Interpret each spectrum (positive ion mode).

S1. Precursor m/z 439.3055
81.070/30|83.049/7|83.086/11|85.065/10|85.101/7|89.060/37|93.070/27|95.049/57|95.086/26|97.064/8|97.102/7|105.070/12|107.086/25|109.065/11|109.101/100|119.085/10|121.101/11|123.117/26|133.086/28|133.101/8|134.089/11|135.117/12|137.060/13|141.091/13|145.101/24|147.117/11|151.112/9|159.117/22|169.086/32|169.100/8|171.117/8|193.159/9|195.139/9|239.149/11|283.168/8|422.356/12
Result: Fragments with one fitting formula: 171.117 C13H15+, 151.112 C10H15O+, 147.117 C11H15+, 141.091 C8H13O2+, 135.117 C10H15+, 123.117 C9H15+, 121.101 C9H13+, 119.085 C9H11+, 109.101 C8H13+, 109.065 C7H9O+, 107.086 C8H11+, 105.070 C8H9+, 97.102 C7H13+, 95.086 C7H11+, 95.049 C6H7O+, 93.070 C7H9+, 89.060 C4H9O2+, 85.101 C6H13+, 85.065 C5H9O+, 83.086 C6H11+, 83.049 C5H7O+, 81.070 C6H9+. Eluted at 651 s.

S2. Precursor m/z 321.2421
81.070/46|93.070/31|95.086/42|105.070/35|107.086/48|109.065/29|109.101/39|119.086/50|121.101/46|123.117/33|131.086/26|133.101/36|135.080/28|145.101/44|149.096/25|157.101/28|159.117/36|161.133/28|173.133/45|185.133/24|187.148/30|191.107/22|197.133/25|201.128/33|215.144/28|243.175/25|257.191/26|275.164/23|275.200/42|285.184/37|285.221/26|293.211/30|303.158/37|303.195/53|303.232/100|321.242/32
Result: Fragments with one fitting formula: 173.133 C13H17+, 161.133 C12H17+, 149.096 C10H13O+, 135.080 C9H11O+, 131.086 C10H11+, 123.117 C9H15+, 121.101 C9H13+, 119.086 C9H11+, 109.101 C8H13+, 109.065 C7H9O+, 107.086 C8H11+, 105.070 C8H9+, 95.086 C7H11+, 93.070 C7H9+, 81.070 C6H9+. Eluted at 560 s.

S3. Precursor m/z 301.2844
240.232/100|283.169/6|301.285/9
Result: Unassigned. Eluted at 528 s.

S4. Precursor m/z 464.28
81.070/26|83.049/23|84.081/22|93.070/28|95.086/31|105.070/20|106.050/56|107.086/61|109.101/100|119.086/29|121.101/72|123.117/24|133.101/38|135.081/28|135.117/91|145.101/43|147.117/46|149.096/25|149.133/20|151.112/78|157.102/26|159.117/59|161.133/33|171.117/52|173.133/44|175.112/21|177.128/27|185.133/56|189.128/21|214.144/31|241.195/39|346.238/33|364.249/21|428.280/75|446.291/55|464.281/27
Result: Fragments with one fitting formula: 173.133 C13H17+, 171.117 C13H15+, 161.133 C12H17+, 151.112 C10H15O+, 149.133 C11H17+, 149.096 C10H13O+, 147.117 C11H15+, 135.117 C10H15+, 135.081 C9H11O+, 123.117 C9H15+, 121.101 C9H13+, 119.086 C9H11+, 109.101 C8H13+, 107.086 C8H11+, 106.050 C3H8NO3+, 105.070 C8H9+, 95.086 C7H11+, 93.070 C7H9+, 84.081 C5H10N+, 83.049 C5H7O+, 81.070 C6H9+. Eluted at 561 s.

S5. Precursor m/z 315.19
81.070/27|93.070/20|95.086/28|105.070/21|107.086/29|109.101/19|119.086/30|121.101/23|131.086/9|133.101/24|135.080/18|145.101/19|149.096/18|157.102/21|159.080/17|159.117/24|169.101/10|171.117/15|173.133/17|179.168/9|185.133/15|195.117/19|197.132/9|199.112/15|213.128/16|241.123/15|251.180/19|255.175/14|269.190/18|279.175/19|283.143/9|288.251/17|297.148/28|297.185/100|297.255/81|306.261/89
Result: Fragments with one fitting formula: 173.133 C13H17+, 171.117 C13H15+, 169.101 C13H13+, 149.096 C10H13O+, 135.080 C9H11O+, 131.086 C10H11+, 121.101 C9H13+, 119.086 C9H11+, 109.101 C8H13+, 107.086 C8H11+, 105.070 C8H9+, 95.086 C7H11+, 93.070 C7H9+, 81.070 C6H9+. Eluted at 566 s.

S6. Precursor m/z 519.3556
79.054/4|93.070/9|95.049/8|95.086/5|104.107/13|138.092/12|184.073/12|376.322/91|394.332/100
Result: Fragments with one fitting formula: 138.092 C8H12NO+, 104.107 C5H14NO+, 95.086 C7H11+, 95.049 C6H7O+, 93.070 C7H9+. Eluted at 588 s.

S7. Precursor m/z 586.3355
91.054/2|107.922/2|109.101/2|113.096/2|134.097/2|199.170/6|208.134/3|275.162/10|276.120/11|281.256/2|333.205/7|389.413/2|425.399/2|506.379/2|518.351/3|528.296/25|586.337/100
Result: Fragments with one fitting formula: 134.097 C9H12N+, 113.096 C7H13O+, 109.101 C8H13+, 91.054 C7H7+. Eluted at 602 s.

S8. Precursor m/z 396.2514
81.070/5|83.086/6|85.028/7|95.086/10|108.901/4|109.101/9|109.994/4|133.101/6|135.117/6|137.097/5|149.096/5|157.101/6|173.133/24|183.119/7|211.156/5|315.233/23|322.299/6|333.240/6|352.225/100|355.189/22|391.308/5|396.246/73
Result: Fragments with one fitting formula: 173.133 C13H17+, 135.117 C10H15+, 109.101 C8H13+, 95.086 C7H11+, 85.028 C4H5O2+, 83.086 C6H11+. Eluted at 605 s.

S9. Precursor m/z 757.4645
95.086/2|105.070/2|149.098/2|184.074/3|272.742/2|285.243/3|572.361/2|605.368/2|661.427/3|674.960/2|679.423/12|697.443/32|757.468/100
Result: Fragments with one fitting formula: 105.070 C8H9+, 95.086 C7H11+. Eluted at 600 s.

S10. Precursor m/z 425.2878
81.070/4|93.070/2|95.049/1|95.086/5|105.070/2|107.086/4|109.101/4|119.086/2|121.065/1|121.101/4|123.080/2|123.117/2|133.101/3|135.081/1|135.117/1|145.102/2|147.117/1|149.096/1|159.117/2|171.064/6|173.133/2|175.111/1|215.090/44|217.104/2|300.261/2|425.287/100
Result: Fragments with one fitting formula: 121.101 C9H13+, 109.101 C8H13+, 107.086 C8H11+, 95.086 C7H11+, 81.070 C6H9+. Eluted at 583 s.

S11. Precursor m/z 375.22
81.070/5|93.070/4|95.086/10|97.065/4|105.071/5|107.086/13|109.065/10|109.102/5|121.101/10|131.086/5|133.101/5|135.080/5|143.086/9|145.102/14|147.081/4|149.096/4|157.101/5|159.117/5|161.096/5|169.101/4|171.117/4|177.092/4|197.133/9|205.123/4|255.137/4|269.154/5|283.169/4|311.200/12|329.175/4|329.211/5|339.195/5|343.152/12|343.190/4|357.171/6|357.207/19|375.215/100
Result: Fragments with one fitting formula: 171.117 C13H15+, 169.101 C13H13+, 149.096 C10H13O+, 143.086 C11H11+, 135.080 C9H11O+, 131.086 C10H11+, 121.101 C9H13+, 109.102 C8H13+, 109.065 C7H9O+, 107.086 C8H11+, 105.071 C8H9+, 97.065 C6H9O+, 95.086 C7H11+, 93.070 C7H9+, 81.070 C6H9+. Eluted at 551 s.

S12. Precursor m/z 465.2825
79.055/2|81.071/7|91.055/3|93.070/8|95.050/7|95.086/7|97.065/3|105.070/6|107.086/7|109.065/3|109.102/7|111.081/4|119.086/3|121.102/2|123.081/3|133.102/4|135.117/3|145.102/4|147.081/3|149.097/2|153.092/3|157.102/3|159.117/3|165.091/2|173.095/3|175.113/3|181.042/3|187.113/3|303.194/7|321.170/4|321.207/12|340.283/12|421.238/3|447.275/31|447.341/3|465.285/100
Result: Fragments with one fitting formula: 149.097 C10H13O+, 135.117 C10H15+, 123.081 C8H11O+, 121.102 C9H13+, 119.086 C9H11+, 111.081 C7H11O+, 109.102 C8H13+, 109.065 C7H9O+, 107.086 C8H11+, 105.070 C8H9+, 97.065 C6H9O+, 95.086 C7H11+, 95.050 C6H7O+, 93.070 C7H9+, 91.055 C7H7+, 81.071 C6H9+, 79.055 C6H7+. Eluted at 577 s.

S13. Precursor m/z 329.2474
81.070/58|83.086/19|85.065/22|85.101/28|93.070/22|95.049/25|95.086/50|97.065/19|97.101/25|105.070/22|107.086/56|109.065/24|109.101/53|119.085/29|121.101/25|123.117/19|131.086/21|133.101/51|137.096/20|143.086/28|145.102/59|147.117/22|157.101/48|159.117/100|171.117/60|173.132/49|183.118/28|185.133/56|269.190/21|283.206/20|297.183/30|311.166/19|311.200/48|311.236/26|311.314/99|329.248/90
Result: Fragments with one fitting formula: 173.132 C13H17+, 171.117 C13H15+, 147.117 C11H15+, 143.086 C11H11+, 137.096 C9H13O+, 131.086 C10H11+, 123.117 C9H15+, 121.101 C9H13+, 119.085 C9H11+, 109.101 C8H13+, 109.065 C7H9O+, 107.086 C8H11+, 105.070 C8H9+, 97.101 C7H13+, 97.065 C6H9O+, 95.086 C7H11+, 95.049 C6H7O+, 93.070 C7H9+, 85.101 C6H13+, 85.065 C5H9O+, 83.086 C6H11+, 81.070 C6H9+. Eluted at 624 s.

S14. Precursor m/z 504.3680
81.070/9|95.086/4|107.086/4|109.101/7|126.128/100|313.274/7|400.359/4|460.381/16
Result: Fragments with one fitting formula: 126.128 C8H16N+, 109.101 C8H13+, 81.070 C6H9+. Eluted at 574 s.

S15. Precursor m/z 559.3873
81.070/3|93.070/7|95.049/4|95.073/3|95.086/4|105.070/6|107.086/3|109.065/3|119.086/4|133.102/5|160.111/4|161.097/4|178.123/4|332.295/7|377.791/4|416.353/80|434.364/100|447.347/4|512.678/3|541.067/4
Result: Fragments with one fitting formula: 105.070 C8H9+, 93.070 C7H9+. Eluted at 607 s.

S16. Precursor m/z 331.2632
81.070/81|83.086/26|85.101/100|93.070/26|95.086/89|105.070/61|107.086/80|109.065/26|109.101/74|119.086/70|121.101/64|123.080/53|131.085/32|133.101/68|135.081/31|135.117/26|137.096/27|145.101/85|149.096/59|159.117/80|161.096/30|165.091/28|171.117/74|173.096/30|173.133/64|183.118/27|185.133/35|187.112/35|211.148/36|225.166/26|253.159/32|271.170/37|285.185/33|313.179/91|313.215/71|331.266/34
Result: Fragments with one fitting formula: 173.133 C13H17+, 171.117 C13H15+, 165.091 C10H13O2+, 149.096 C10H13O+, 137.096 C9H13O+, 135.117 C10H15+, 135.081 C9H11O+, 131.085 C10H11+, 121.101 C9H13+, 119.086 C9H11+, 109.101 C8H13+, 109.065 C7H9O+, 107.086 C8H11+, 105.070 C8H9+, 95.086 C7H11+, 93.070 C7H9+, 85.101 C6H13+, 83.086 C6H11+, 81.070 C6H9+. Eluted at 612 s.

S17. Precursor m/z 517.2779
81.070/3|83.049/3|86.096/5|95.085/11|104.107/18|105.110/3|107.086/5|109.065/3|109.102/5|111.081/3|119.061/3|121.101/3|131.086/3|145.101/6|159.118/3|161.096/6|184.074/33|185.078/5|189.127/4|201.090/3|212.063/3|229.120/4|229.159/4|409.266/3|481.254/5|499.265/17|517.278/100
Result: Fragments with one fitting formula: 131.086 C10H11+, 121.101 C9H13+, 119.061 C7H7N2+, 111.081 C7H11O+, 109.102 C8H13+, 109.065 C7H9O+, 107.086 C8H11+, 104.107 C5H14NO+, 95.085 C7H11+, 86.096 C5H12N+, 83.049 C5H7O+, 81.070 C6H9+. Eluted at 572 s.

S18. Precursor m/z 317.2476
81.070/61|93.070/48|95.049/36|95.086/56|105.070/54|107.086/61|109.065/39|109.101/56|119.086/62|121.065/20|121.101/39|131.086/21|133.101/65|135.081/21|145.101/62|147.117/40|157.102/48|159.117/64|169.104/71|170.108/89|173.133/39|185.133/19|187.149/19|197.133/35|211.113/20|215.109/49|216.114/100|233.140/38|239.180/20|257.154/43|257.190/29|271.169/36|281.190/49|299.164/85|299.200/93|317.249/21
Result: Fragments with one fitting formula: 173.133 C13H17+, 147.117 C11H15+, 135.081 C9H11O+, 131.086 C10H11+, 121.101 C9H13+, 121.065 C8H9O+, 119.086 C9H11+, 109.101 C8H13+, 109.065 C7H9O+, 107.086 C8H11+, 105.070 C8H9+, 95.086 C7H11+, 95.049 C6H7O+, 93.070 C7H9+, 81.070 C6H9+. Eluted at 594 s.

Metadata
Source given for the study: environmental samples
Instrument: Q Exactive
Preparation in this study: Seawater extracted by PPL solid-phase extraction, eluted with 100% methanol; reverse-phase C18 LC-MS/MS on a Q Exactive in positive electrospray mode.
Latitude and longitude as deposited: 34.85 N, 121.47 W
Method: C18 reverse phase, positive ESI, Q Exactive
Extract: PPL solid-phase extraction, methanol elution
Material: seawater dissolved organic matter
Study: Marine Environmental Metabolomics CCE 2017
